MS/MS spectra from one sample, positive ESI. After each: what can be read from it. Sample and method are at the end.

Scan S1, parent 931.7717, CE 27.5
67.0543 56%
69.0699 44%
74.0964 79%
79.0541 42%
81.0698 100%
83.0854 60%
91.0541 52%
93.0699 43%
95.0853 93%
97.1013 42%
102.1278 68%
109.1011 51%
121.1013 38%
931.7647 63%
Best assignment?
Low-mass fragments fit 109.1011 C8H13+, 102.1278 C6H16N+, 97.1013 C7H13+, 95.0853 C7H11+, 93.0699 C7H9+, 91.0541 C7H7+, 83.0854 C6H11+, 81.0698 C6H9+, 79.0541 C6H7+, 74.0964 C4H12N+, 69.0699 C5H9+, 67.0543 C5H7+.

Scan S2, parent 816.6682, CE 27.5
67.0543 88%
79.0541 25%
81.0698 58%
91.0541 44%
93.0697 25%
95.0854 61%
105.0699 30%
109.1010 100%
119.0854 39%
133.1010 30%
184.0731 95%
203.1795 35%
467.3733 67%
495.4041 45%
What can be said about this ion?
Low-mass fragments fit 133.1010 C10H13+, 119.0854 C9H11+, 109.1010 C8H13+, 105.0699 C8H9+, 95.0854 C7H11+, 93.0697 C7H9+, 91.0541 C7H7+, 81.0698 C6H9+, 79.0541 C6H7+, 67.0543 C5H7+.

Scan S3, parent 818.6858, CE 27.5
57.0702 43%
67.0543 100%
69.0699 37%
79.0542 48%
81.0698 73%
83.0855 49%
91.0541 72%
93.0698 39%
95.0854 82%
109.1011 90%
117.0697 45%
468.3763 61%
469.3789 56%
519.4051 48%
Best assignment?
Low-mass fragments fit 117.0697 C9H9+, 109.1011 C8H13+, 95.0854 C7H11+, 93.0698 C7H9+, 91.0541 C7H7+, 83.0855 C6H11+, 81.0698 C6H9+, 79.0542 C6H7+, 69.0699 C5H9+, 67.0543 C5H7+, 57.0702 C4H9+.

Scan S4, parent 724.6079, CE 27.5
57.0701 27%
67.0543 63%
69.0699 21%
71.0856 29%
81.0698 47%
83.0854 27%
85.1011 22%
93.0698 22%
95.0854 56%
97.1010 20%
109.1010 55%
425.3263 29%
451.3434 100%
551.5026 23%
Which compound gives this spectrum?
Best ion formula, uncertain: C43H82NO7+.
Annotated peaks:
551.5026: C35H67O4+ loss of C8H15NO3
425.3263: C25H45O5+
109.1010: C8H13+
97.1010: C7H13+
95.0854: C7H11+
93.0698: C7H9+
85.1011: C6H13+
83.0854: C6H11+
81.0698: C6H9+
71.0856: C5H11+
69.0699: C5H9+
67.0543: C5H7+
57.0701: C4H9+

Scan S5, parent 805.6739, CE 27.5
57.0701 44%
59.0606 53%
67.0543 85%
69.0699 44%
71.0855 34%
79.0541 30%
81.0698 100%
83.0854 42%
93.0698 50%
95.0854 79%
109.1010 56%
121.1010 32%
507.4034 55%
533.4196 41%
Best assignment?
Low-mass fragments fit 109.1010 C8H13+, 95.0854 C7H11+, 93.0698 C7H9+, 83.0854 C6H11+, 81.0698 C6H9+, 79.0541 C6H7+, 71.0855 C5H11+, 69.0699 C5H9+, 67.0543 C5H7+, 59.0606 C2H7N2+, 57.0701 C4H9+.

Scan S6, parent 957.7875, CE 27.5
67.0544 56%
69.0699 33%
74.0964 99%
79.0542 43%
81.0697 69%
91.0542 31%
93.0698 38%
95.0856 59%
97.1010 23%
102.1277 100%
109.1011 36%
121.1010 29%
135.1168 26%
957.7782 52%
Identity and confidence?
Low-mass fragments fit 135.1168 C10H15+, 109.1011 C8H13+, 102.1277 C6H16N+, 97.1010 C7H13+, 95.0856 C7H11+, 93.0698 C7H9+, 91.0542 C7H7+, 81.0697 C6H9+, 79.0542 C6H7+, 74.0964 C4H12N+, 69.0699 C5H9+, 67.0544 C5H7+.

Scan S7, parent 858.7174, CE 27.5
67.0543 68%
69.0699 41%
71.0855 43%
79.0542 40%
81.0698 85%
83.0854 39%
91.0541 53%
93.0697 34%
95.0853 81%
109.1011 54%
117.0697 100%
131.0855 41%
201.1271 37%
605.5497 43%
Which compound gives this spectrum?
Low-mass fragments fit 131.0855 C10H11+, 117.0697 C9H9+, 109.1011 C8H13+, 95.0853 C7H11+, 93.0697 C7H9+, 91.0541 C7H7+, 83.0854 C6H11+, 81.0698 C6H9+, 79.0542 C6H7+, 71.0855 C5H11+, 69.0699 C5H9+, 67.0543 C5H7+.

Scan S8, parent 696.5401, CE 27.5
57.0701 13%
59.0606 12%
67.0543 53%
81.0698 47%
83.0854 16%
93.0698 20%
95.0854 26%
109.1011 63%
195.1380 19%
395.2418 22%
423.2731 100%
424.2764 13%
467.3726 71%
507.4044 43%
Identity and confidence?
Best ion formula, uncertain: C40H74NO8+.
Annotated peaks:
507.4044: C31H55O5+ loss of C9H19NO3
467.3726: C28H51O5+
423.2731: C24H39O6+
395.2418: C22H35O6+
195.1380: C12H19O2+
109.1011: C8H13+
95.0854: C7H11+
93.0698: C7H9+
83.0854: C6H11+
81.0698: C6H9+
67.0543: C5H7+
57.0701: C4H9+

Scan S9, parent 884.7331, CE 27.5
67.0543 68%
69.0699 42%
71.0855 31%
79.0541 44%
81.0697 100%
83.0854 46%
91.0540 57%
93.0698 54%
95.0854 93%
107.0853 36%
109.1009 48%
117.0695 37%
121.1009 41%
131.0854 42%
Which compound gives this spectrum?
Best ion formula, uncertain: C55H98NO7+.
Annotated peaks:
131.0854: C10H11+
117.0695: C9H9+
109.1009: C8H13+
107.0853: C8H11+
95.0854: C7H11+
93.0698: C7H9+
91.0540: C7H7+
83.0854: C6H11+
81.0697: C6H9+
79.0541: C6H7+
71.0855: C5H11+
69.0699: C5H9+
67.0543: C5H7+

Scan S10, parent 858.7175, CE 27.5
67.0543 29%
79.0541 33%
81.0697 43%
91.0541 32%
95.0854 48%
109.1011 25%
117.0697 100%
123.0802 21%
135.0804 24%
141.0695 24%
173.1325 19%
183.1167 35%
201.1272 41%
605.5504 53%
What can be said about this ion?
Low-mass fragments fit 173.1325 C13H17+, 141.0695 C11H9+, 135.0804 C9H11O+, 123.0802 C8H11O+, 117.0697 C9H9+, 109.1011 C8H13+, 95.0854 C7H11+, 91.0541 C7H7+, 81.0697 C6H9+, 79.0541 C6H7+, 67.0543 C5H7+.

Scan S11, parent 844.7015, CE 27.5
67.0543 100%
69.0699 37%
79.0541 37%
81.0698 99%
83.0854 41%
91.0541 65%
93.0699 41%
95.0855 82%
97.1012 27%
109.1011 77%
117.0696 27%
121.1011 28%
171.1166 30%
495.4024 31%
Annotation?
Low-mass fragments fit 171.1166 C13H15+, 117.0696 C9H9+, 109.1011 C8H13+, 97.1012 C7H13+, 95.0855 C7H11+, 93.0699 C7H9+, 91.0541 C7H7+, 83.0854 C6H11+, 81.0698 C6H9+, 79.0541 C6H7+, 69.0699 C5H9+, 67.0543 C5H7+.

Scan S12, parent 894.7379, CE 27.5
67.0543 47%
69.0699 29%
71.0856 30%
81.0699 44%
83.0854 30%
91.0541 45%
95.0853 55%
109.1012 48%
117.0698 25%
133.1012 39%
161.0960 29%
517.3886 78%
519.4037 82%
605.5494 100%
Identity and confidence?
Low-mass fragments fit 133.1012 C10H13+, 117.0698 C9H9+, 109.1012 C8H13+, 95.0853 C7H11+, 91.0541 C7H7+, 83.0854 C6H11+, 81.0699 C6H9+, 71.0856 C5H11+, 69.0699 C5H9+, 67.0543 C5H7+.

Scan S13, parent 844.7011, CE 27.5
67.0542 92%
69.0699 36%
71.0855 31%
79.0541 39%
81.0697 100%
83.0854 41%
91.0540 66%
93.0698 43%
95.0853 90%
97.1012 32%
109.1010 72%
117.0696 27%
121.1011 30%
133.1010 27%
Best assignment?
Low-mass fragments fit 133.1010 C10H13+, 117.0696 C9H9+, 109.1010 C8H13+, 97.1012 C7H13+, 95.0853 C7H11+, 93.0698 C7H9+, 91.0540 C7H7+, 83.0854 C6H11+, 81.0697 C6H9+, 79.0541 C6H7+, 71.0855 C5H11+, 69.0699 C5H9+, 67.0542 C5H7+.

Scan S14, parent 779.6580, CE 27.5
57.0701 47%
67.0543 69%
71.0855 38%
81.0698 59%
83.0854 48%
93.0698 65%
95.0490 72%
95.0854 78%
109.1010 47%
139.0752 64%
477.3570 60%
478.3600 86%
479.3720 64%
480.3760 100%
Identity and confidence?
Low-mass fragments fit 139.0752 C8H11O2+, 109.1010 C8H13+, 95.0854 C7H11+, 95.0490 C6H7O+, 93.0698 C7H9+, 83.0854 C6H11+, 81.0698 C6H9+, 71.0855 C5H11+, 67.0543 C5H7+, 57.0701 C4H9+.

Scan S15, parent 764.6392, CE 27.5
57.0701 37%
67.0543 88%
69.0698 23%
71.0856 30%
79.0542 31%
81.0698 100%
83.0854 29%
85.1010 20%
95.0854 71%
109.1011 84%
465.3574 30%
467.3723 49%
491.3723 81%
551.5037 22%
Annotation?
Best ion formula, uncertain: C46H86NO7+.
Annotated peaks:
551.5037: C35H67O4+
491.3723: C30H51O5+
467.3723: C28H51O5+
465.3574: C28H49O5+
109.1011: C8H13+
95.0854: C7H11+
85.1010: C6H13+
83.0854: C6H11+
81.0698: C6H9+
79.0542: C6H7+
71.0856: C5H11+
69.0698: C5H9+
67.0543: C5H7+
57.0701: C4H9+

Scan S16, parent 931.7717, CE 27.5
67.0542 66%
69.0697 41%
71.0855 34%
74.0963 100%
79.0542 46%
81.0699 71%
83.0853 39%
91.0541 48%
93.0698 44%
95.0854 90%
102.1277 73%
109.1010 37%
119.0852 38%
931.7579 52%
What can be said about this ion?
Best ion formula, uncertain: C59H104NaO6+.
Annotated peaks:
119.0852: C9H11+
109.1010: C8H13+
95.0854: C7H11+
93.0698: C7H9+
91.0541: C7H7+
83.0853: C6H11+
81.0699: C6H9+
79.0542: C6H7+
71.0855: C5H11+
69.0697: C5H9+
67.0542: C5H7+

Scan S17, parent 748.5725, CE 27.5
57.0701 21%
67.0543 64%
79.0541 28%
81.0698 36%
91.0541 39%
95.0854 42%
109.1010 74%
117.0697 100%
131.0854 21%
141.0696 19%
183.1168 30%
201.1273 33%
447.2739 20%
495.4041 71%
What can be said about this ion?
Candidate ion formulas, none certain: C44H78NO8+ 0.64. Top candidate: [M+H]+ of C44H77NO8. Assuming C44H78NO8+: assigned ions: 495.4041 C30H55O5+, 447.2739 C26H39O6+, 201.1273 C14H17O+, 183.1168 C14H15+, 141.0696 C11H9+, 131.0854 C10H11+, 117.0697 C9H9+, 109.1010 C8H13+, 95.0854 C7H11+, 91.0541 C7H7+, 81.0698 C6H9+, 79.0541 C6H7+, 67.0543 C5H7+, 57.0701 C4H9+.

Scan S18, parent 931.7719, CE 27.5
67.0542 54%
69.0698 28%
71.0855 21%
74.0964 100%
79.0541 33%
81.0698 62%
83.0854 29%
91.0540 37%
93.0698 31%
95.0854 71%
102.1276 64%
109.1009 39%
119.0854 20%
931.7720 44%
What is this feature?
Best ion formula, uncertain: C59H104NaO6+.
Annotated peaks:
931.7720: precursor
119.0854: C9H11+
109.1009: C8H13+
95.0854: C7H11+
93.0698: C7H9+
91.0540: C7H7+
83.0854: C6H11+
81.0698: C6H9+
79.0541: C6H7+
71.0855: C5H11+
69.0698: C5H9+
67.0542: C5H7+

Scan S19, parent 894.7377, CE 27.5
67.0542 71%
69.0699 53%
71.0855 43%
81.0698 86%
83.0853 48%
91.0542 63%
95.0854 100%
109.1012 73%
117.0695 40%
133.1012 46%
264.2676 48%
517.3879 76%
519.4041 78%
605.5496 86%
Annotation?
Low-mass fragments fit 133.1012 C10H13+, 117.0695 C9H9+, 109.1012 C8H13+, 95.0854 C7H11+, 91.0542 C7H7+, 83.0853 C6H11+, 81.0698 C6H9+, 71.0855 C5H11+, 69.0699 C5H9+, 67.0542 C5H7+.

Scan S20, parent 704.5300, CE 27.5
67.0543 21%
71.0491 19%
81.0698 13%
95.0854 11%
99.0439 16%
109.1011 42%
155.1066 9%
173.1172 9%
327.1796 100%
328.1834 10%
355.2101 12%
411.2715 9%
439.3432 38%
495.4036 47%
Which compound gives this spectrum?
Best ion formula, uncertain: C38H74NO10+. The call may need more than this one scan.
Annotated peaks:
495.4036: C30H55O5+
355.2101: C19H31O6+
327.1796: C17H27O6+
173.1172: C9H17O3+
155.1066: C9H15O2+
109.1011: C8H13+
99.0439: C5H7O2+
95.0854: C7H11+
81.0698: C6H9+
71.0491: C4H7O+
67.0543: C5H7+

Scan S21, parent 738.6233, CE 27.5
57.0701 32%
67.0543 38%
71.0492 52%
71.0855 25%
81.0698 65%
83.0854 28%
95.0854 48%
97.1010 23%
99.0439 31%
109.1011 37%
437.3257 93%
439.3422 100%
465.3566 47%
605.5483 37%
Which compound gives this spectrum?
Best ion formula, uncertain: C44H84NO7+.
Annotated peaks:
605.5483: C39H73O4+ loss of C5H11NO3
465.3566: C28H49O5+
439.3422: C26H47O5+
437.3257: C26H45O5+
109.1011: C8H13+
99.0439: C5H7O2+
97.1010: C7H13+
95.0854: C7H11+
83.0854: C6H11+
81.0698: C6H9+
71.0855: C5H11+
71.0492: C4H7O+
67.0543: C5H7+
57.0701: C4H9+

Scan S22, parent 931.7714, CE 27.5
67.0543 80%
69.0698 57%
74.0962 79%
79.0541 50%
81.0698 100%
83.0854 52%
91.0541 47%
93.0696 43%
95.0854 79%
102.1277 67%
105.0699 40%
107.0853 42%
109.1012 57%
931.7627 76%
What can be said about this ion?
Low-mass fragments fit 109.1012 C8H13+, 107.0853 C8H11+, 105.0699 C8H9+, 102.1277 C6H16N+, 95.0854 C7H11+, 93.0696 C7H9+, 91.0541 C7H7+, 83.0854 C6H11+, 81.0698 C6H9+, 79.0541 C6H7+, 74.0962 C4H12N+, 69.0698 C5H9+, 67.0543 C5H7+.

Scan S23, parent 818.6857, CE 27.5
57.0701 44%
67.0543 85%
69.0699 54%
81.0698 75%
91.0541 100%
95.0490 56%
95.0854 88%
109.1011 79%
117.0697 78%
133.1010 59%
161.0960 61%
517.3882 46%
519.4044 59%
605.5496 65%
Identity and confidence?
Low-mass fragments fit 133.1010 C10H13+, 117.0697 C9H9+, 109.1011 C8H13+, 95.0854 C7H11+, 95.0490 C6H7O+, 91.0541 C7H7+, 81.0698 C6H9+, 69.0699 C5H9+, 67.0543 C5H7+, 57.0701 C4H9+.

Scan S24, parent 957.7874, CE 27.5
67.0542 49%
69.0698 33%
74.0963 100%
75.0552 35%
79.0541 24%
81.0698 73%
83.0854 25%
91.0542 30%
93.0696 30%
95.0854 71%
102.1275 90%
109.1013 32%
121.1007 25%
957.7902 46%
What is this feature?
Best ion formula, uncertain: C61H106NaO6+.
Annotated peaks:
957.7902: precursor
109.1013: C8H13+
95.0854: C7H11+
93.0696: C7H9+
91.0542: C7H7+
83.0854: C6H11+
81.0698: C6H9+
79.0541: C6H7+
69.0698: C5H9+
67.0542: C5H7+

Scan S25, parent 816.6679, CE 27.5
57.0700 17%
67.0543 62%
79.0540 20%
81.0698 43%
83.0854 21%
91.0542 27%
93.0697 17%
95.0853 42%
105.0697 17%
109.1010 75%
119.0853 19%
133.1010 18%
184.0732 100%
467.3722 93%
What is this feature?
Low-mass fragments fit 133.1010 C10H13+, 119.0853 C9H11+, 109.1010 C8H13+, 105.0697 C8H9+, 95.0853 C7H11+, 93.0697 C7H9+, 91.0542 C7H7+, 83.0854 C6H11+, 81.0698 C6H9+, 79.0540 C6H7+, 67.0543 C5H7+, 57.0700 C4H9+.

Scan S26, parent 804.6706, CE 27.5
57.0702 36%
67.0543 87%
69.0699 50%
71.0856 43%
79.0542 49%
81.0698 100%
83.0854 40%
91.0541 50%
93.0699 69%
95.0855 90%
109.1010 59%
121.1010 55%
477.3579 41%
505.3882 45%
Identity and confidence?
Low-mass fragments fit 109.1010 C8H13+, 95.0855 C7H11+, 93.0699 C7H9+, 91.0541 C7H7+, 83.0854 C6H11+, 81.0698 C6H9+, 79.0542 C6H7+, 71.0856 C5H11+, 69.0699 C5H9+, 67.0543 C5H7+, 57.0702 C4H9+.

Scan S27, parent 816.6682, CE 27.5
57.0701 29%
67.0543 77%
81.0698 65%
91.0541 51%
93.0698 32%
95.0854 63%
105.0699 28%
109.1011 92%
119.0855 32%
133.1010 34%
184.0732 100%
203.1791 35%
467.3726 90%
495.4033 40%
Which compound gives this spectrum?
Low-mass fragments fit 133.1010 C10H13+, 119.0855 C9H11+, 109.1011 C8H13+, 105.0699 C8H9+, 95.0854 C7H11+, 93.0698 C7H9+, 91.0541 C7H7+, 81.0698 C6H9+, 67.0543 C5H7+, 57.0701 C4H9+.

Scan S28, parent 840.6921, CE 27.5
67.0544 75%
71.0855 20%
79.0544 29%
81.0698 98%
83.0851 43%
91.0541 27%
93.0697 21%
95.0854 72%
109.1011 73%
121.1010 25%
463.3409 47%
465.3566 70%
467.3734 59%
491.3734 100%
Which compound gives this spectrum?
Low-mass fragments fit 109.1011 C8H13+, 95.0854 C7H11+, 93.0697 C7H9+, 91.0541 C7H7+, 83.0851 C6H11+, 81.0698 C6H9+, 79.0544 C6H7+, 71.0855 C5H11+, 67.0544 C5H7+.

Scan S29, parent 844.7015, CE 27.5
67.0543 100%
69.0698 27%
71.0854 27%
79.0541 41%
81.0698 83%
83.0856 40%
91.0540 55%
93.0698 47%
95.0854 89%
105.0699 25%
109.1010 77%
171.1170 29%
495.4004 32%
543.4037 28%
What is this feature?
Low-mass fragments fit 171.1170 C13H15+, 109.1010 C8H13+, 105.0699 C8H9+, 95.0854 C7H11+, 93.0698 C7H9+, 91.0540 C7H7+, 83.0856 C6H11+, 81.0698 C6H9+, 79.0541 C6H7+, 71.0854 C5H11+, 69.0698 C5H9+, 67.0543 C5H7+.
